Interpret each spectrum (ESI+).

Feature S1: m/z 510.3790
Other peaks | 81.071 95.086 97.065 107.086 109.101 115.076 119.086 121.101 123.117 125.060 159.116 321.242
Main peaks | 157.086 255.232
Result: Tentative composition C29H52NO6+. Confidence 0.75. Retention time: 676 s.
Peaks: 321.242 C20H33O3+ loss of C9H19NO3; 255.232 C16H31O2+; 159.116 C12H15+; 157.086 C8H13O3+; 125.060 C7H9O2+; 123.117 C9H15+; 119.086 C9H11+; 115.076 C6H11O2+; 109.101 C8H13+; 107.086 C8H11+; 97.065 C6H9O+; 95.086 C7H11+; 81.071 C6H9+

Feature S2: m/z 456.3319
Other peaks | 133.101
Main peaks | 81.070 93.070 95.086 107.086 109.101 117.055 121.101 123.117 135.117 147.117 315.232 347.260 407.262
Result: Ion C25H46NO6+, likely [M+NH4]+ of C25H42O6; structure open. Confidence 0.71. Retention time: 671 s.
Peaks: 147.117 C11H15+; 135.117 C10H15+; 123.117 C9H15+; 117.055 C5H9O3+; 109.101 C8H13+; 107.086 C8H11+; 95.086 C7H11+; 93.070 C7H9+; 81.070 C6H9+

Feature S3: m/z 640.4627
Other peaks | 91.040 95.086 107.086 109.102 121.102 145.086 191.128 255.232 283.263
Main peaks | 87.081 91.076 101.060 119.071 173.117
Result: Tentative composition C32H66NO11+. The call may need more than this one scan. Confidence 0.57. Retention time: 673 s.
Chance of each structure for C32H62O11 [M+NH4]+: 40% CCCCCCCCC(=O)OCCOCCOCCOCCOCCOCCOCCOCCOC(=O)CCCCCC; 60% other
Peaks: 283.263 C18H35O2+; 255.232 C16H31O2+; 191.128 C9H19O4+; 173.117 C9H17O3+; 145.086 C7H13O3+; 119.071 C5H11O3+; 109.102 C8H13+; 107.086 C8H11+; 101.060 C5H9O2+; 95.086 C7H11+; 91.076 C4H11O2+; 91.040 C3H7O3+; 87.081 C5H11O+

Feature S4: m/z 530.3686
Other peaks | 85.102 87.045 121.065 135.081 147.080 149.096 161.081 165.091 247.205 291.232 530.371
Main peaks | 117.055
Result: Tentatively CCCCCCCCCc1ccc(OCCOCCOCCOCCOCCOCC(=O)OC)cc1 or a related isomer (C28H48O8, [M+NH4]+). Confidence 0.52. Retention time: 652 s.
Chance of each structure for C28H48O8 [M+NH4]+: 27% CCCCCCCCCc1ccc(OCCOCCOCCOCCOCCOCC(=O)OC)cc1; 9% CCCCCCC(C)(C)c1ccc(OCCOCCOCCOCCOCCOCC(=O)OC)cc1 (in silico); 64% other
Peaks: 530.371 C28H52NO8+ (precursor); 291.232 C19H31O2+; 247.205 C17H27O+; 165.091 C10H13O2+; 161.081 C7H13O4+; 149.096 C10H13O+; 147.080 C10H11O+; 135.081 C9H11O+; 121.065 C8H9O+; 117.055 C5H9O3+; 87.045 C4H7O2+; 85.102 C6H13+

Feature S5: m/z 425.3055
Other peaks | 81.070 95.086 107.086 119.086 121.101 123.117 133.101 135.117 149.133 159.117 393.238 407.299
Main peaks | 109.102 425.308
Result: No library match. Formula: undetermined. By mass alone: 159.117 C12H15+, 149.133 C11H17+, 135.117 C10H15+, 123.117 C9H15+, 119.086 C9H11+, 107.086 C8H11+. Retention time: 667 s.

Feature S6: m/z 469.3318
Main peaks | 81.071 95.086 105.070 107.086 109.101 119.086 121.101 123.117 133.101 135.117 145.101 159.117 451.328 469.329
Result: Tentative composition C30H45O4+. This scan alone may not settle the call. Confidence 0.82. Retention time: 668 s.
Peaks: 469.329 C30H45O4+ (precursor); 159.117 C12H15+; 145.101 C11H13+; 135.117 C10H15+; 123.117 C9H15+; 119.086 C9H11+; 109.101 C8H13+; 107.086 C8H11+; 105.070 C8H9+; 95.086 C7H11+; 81.071 C6H9+

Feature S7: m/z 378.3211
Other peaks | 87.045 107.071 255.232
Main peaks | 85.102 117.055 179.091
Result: Tentatively methyl 2-[2-(2-tridecoxyethoxy)ethoxy]acetate, CCCCCCCCCCCCCOCCOCCOCC(=O)OC or a related isomer (C20H40O5, [M+NH4]+). Confidence 0.54. Retention time: 664 s.
Chance of each structure for C20H40O5 [M+NH4]+: 54% methyl 2-[2-(2-tridecoxyethoxy)ethoxy]acetate, CCCCCCCCCCCCCOCCOCCOCC(=O)OC; 46% other
Peaks: 179.091 C7H15O5+ loss of C13H29N; 117.055 C5H9O3+; 107.071 C4H11O3+; 87.045 C4H7O2+; 85.102 C6H13+

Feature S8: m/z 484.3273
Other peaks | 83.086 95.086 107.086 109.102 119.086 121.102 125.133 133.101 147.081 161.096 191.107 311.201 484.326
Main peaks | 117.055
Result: Ion C26H46NO7+, likely [M+NH4]+ of C26H42O7; structure open. Confidence 0.71. Retention time: 652 s.
Peaks: 484.326 C26H46NO7+ (precursor); 191.107 C12H15O2+; 161.096 C11H13O+; 147.081 C10H11O+; 125.133 C9H17+; 119.086 C9H11+; 117.055 C5H9O3+; 109.102 C8H13+; 107.086 C8H11+; 95.086 C7H11+; 83.086 C6H11+

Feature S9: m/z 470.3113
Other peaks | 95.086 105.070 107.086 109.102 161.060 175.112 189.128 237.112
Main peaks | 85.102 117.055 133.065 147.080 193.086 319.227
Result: Ion C25H44NO7+, likely [M+NH4]+ of C25H40O7; structure open. Confidence 0.90. Retention time: 650 s.
Peaks: 319.227 C20H31O3+ loss of C5H13NO4; 237.112 C13H17O4+; 193.086 C11H13O3+; 189.128 C13H17O+; 175.112 C12H15O+; 161.060 C10H9O2+; 147.080 C10H11O+; 133.065 C9H9O+; 117.055 C5H9O3+; 109.102 C8H13+; 107.086 C8H11+; 105.070 C8H9+; 95.086 C7H11+; 85.102 C6H13+

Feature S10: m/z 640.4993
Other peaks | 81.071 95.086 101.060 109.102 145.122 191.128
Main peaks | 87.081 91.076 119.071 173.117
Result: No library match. Formula: undetermined. By mass alone: 173.117 C9H17O3+, 119.071 C5H11O3+, 101.060 C5H9O2+, 95.086 C7H11+. Retention time: 684 s.

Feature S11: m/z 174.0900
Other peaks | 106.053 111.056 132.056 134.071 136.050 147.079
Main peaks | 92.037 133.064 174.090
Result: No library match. Formula: undetermined. Neutral losses: HCN to 147.079. By mass alone: 132.056 C7H6N3+. Retention time: 675 s.

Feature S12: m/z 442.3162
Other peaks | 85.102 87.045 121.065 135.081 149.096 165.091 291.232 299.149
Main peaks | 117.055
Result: Tentatively CCCCCCCCCc1ccc(OCCOCCOCCOCC(=O)OC)cc1 or a related isomer (C24H40O6, [M+NH4]+). Class: Phenol ethers. Confidence 0.52. Retention time: 666 s.
Chance of each structure for C24H40O6 [M+NH4]+: 43% CCCCCCCCCc1ccc(OCCOCCOCCOCC(=O)OC)cc1; 4% CCCCCCC(C)(C)c1ccc(OCCOCCOCCOCC(=O)OC)cc1 (in silico); 53% other
Peaks: 299.149 C15H23O6+ loss of C9H21N; 291.232 C19H31O2+ loss of C5H13NO4; 165.091 C10H13O2+; 149.096 C10H13O+; 135.081 C9H11O+; 121.065 C8H9O+; 117.055 C5H9O3+; 87.045 C4H7O2+; 85.102 C6H13+

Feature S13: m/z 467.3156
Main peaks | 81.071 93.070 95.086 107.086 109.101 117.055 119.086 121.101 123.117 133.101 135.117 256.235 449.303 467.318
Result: Ion formula C30H43O4+; adduct and structure open. Confidence 0.98. Retention time: 673 s.
Peaks: 467.318 C30H43O4+ (precursor); 135.117 C10H15+; 123.117 C9H15+; 119.086 C9H11+; 117.055 C5H9O3+; 109.101 C8H13+; 107.086 C8H11+; 95.086 C7H11+; 93.070 C7H9+; 81.071 C6H9+

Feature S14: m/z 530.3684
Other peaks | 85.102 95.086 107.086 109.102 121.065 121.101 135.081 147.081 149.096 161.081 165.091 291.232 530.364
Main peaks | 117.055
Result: Tentatively CCCCCCCCCc1ccc(OCCOCCOCCOCCOCCOCC(=O)OC)cc1 or a related isomer (C28H48O8, [M+NH4]+). Confidence 0.51. Retention time: 664 s.
Chance of each structure for C28H48O8 [M+NH4]+: 27% CCCCCCCCCc1ccc(OCCOCCOCCOCCOCCOCC(=O)OC)cc1; 4% CCCCCCCCCc1ccc(OCCOCCOCCOCCOCCOCCC(=O)O)cc1; 69% other
Peaks: 530.364 C28H52NO8+ (precursor); 291.232 C19H31O2+; 165.091 C10H13O2+; 161.081 C7H13O4+; 149.096 C10H13O+; 147.081 C10H11O+; 135.081 C9H11O+; 121.065 C8H9O+; 117.055 C5H9O3+; 109.102 C8H13+; 107.086 C8H11+; 95.086 C7H11+; 85.102 C6H13+

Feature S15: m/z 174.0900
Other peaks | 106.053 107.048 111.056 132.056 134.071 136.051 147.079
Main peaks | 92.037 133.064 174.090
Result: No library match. Formula: undetermined. Neutral losses: HCN to 147.079. By mass alone: 134.071 C7H8N3+, 132.056 C7H6N3+. Retention time: 681 s.

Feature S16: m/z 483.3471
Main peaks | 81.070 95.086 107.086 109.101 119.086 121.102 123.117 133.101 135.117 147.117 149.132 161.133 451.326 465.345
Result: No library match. Formula: undetermined. By mass alone: 161.133 C12H17+, 149.132 C11H17+, 147.117 C11H15+, 135.117 C10H15+, 123.117 C9H15+, 119.086 C9H11+, 109.101 C8H13+, 107.086 C8H11+. Retention time: 686 s.

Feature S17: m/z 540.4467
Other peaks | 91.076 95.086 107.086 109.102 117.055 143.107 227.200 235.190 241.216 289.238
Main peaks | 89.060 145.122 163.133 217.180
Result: Tentative composition C28H62NO8+. The call may need more than this one scan. Confidence 0.79. Retention time: 649 s.
Chance of each structure for C28H58O8 [M+NH4]+: 38% CCCCCCCCCCCCCCOCCOCCOCCOCCOCCOCCOCCO; 62% other
Peaks: 289.238 C16H33O4+; 241.216 C15H29O2+; 235.190 C12H27O4+; 227.200 C14H27O2+; 217.180 C12H25O3+; 163.133 C8H19O3+; 145.122 C8H17O2+; 143.107 C8H15O2+; 117.055 C5H9O3+; 109.102 C8H13+; 107.086 C8H11+; 95.086 C7H11+; 91.076 C4H11O2+

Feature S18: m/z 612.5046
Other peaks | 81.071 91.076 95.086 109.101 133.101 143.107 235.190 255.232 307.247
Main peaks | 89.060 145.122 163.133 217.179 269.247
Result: Ion C32H70NO9+, likely [M+NH4]+ of C32H66O9; structure open. Confidence 0.76. Retention time: 669 s.
Chance of each structure for C32H66O9 [M+NH4]+: 14% CCC(O)COC(CC)COC(CC)COC(CC)COC(CC)COC(CC)COC(CC)COC(CC)CO; 13% OCCCCOCCCCOCCCCOCCCCOCCCCOCCCCOCCCCOCCCCO; 73% other
Peaks: 307.247 C16H35O5+; 269.247 C17H33O2+; 255.232 C16H31O2+; 235.190 C12H27O4+; 217.179 C12H25O3+; 163.133 C8H19O3+; 145.122 C8H17O2+; 143.107 C8H15O2+; 109.101 C8H13+; 95.086 C7H11+; 91.076 C4H11O2+; 81.071 C6H9+

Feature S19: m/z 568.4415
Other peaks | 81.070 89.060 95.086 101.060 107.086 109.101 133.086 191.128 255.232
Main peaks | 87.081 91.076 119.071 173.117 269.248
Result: Tentative composition C29H62NO9+. The call may need more than this one scan. Confidence 0.59. Retention time: 671 s.
Chance of each structure for C29H58O9 [M+NH4]+: 6% CCCCCCCCCCCCCOCCOCCOCCOCCOCCOCCOCCC(=O)OC; 5% CCCCCCCCCCCCOCCOCCOCCOCCOCCOCCOCCC(=O)OCC; 89% other
Peaks: 269.248 C17H33O2+; 255.232 C16H31O2+; 191.128 C9H19O4+; 173.117 C9H17O3+; 119.071 C5H11O3+; 109.101 C8H13+; 107.086 C8H11+; 101.060 C5H9O2+; 95.086 C7H11+; 91.076 C4H11O2+; 89.060 C4H9O2+; 87.081 C5H11O+; 81.070 C6H9+

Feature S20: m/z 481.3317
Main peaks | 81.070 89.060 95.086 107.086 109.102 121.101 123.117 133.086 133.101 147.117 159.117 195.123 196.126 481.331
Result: Tentative composition C31H45O4+. Another ion of the same compound would help confirm this. Confidence 0.68. Retention time: 672 s.
Peaks: 481.331 C31H45O4+ (precursor); 159.117 C12H15+; 147.117 C11H15+; 123.117 C9H15+; 109.102 C8H13+; 107.086 C8H11+; 95.086 C7H11+; 81.070 C6H9+

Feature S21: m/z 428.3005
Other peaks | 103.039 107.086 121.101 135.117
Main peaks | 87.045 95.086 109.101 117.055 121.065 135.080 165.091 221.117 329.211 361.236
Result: Ion C23H42NO6+, likely [M+NH4]+ of C23H38O6; structure open. Confidence 0.83. Retention time: 642 s.
Peaks: 329.211 C21H29O3+ loss of C2H13NO3; 221.117 C13H17O3+; 165.091 C10H13O2+; 135.117 C10H15+; 135.080 C9H11O+; 121.065 C8H9O+; 117.055 C5H9O3+; 109.101 C8H13+; 107.086 C8H11+; 103.039 C4H7O3+; 95.086 C7H11+; 87.045 C4H7O2+

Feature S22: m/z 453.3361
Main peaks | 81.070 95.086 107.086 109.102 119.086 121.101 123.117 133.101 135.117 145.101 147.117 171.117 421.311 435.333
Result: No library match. Formula: undetermined. Neutral losses: CH4O to 421.311. By mass alone: 171.117 C13H15+, 147.117 C11H15+, 145.101 C11H13+, 135.117 C10H15+, 123.117 C9H15+, 119.086 C9H11+, 109.102 C8H13+, 107.086 C8H11+. Retention time: 690 s.

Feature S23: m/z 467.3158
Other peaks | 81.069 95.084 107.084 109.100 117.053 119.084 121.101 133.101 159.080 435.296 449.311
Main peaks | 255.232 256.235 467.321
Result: Ion formula C30H43O4+; adduct and structure open. This scan alone may not settle the call. Much of the strong signal is not assigned to this ion. Retention time: 666 s.

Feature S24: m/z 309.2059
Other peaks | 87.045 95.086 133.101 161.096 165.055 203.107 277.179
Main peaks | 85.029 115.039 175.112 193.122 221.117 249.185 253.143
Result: Ion C18H29O4+, likely [M+H]+ of C18H28O4; structure open. Confidence 0.86. Retention time: 621 s.
Peaks: 277.179 C17H25O3+ loss of CH4O; 253.143 C14H21O4+ loss of C4H8; 249.185 C16H25O2+ loss of C2H4O2; 221.117 C13H17O3+ loss of C5H12O; 193.122 C12H17O2+ loss of C6H12O2; 175.112 C12H15O+ loss of C6H14O3; 165.055 C9H9O3+ loss of C9H20O; 161.096 C11H13O+ loss of C7H16O3; 115.039 C5H7O3+ loss of C13H22O; 95.086 C7H11+; 87.045 C4H7O2+; 85.029 C4H5O2+

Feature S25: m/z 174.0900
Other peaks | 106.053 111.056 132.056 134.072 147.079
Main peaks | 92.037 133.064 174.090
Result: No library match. Formula: undetermined. By mass alone: 134.072 C7H8N3+, 132.056 C7H6N3+. Retention time: 688 s.

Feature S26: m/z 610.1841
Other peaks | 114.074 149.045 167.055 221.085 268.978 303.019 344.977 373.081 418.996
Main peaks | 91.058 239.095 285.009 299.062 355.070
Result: Likely siloxane background ion. Confidence 0.95. Retention time: 675 s.

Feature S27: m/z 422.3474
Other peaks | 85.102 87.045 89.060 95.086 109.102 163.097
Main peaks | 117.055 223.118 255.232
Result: Ion formula C22H48NO6+; adduct and structure open. Class: Fatty Acyls. Confidence 0.99. Retention time: 667 s.
Peaks: 223.118 C9H19O6+ loss of C13H29N; 163.097 C7H15O4+; 117.055 C5H9O3+; 109.102 C8H13+; 95.086 C7H11+; 87.045 C4H7O2+; 85.102 C6H13+

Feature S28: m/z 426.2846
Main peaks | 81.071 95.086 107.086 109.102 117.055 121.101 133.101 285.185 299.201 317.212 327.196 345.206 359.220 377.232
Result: Ion C23H40NO6+, likely [M+NH4]+ of C23H36O6; structure open. Confidence 0.80. Retention time: 643 s.
Peaks: 377.232 C22H33O5+ loss of CH7NO; 345.206 C21H29O4+ loss of C2H11NO2; 327.196 C21H27O3+ loss of C2H13NO3; 317.212 C20H29O3+ loss of C3H11NO3; 299.201 C20H27O2+ loss of C3H13NO4; 117.055 C5H9O3+; 109.102 C8H13+; 107.086 C8H11+; 95.086 C7H11+; 81.071 C6H9+

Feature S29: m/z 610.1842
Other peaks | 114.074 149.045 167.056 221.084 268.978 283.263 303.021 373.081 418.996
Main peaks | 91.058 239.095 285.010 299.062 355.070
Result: Likely siloxane background ion. Confidence 0.95. Retention time: 687 s.

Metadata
Source given for the study: environmental samples
MS platform: Q Exactive
Preparation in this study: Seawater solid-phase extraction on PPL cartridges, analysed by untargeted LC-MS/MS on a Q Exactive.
Study design: Coastal seawater samples from Algoa Bay, South Africa, collected in 2019, were extracted and profiled by untargeted LC-MS/MS to characterise dissolved organic matter. Runs include DOM samples, Green and Salty sample groups, blanks and pooled QCs.
Extract: PPL solid-phase extraction
Material: coastal sea water DOM
Title: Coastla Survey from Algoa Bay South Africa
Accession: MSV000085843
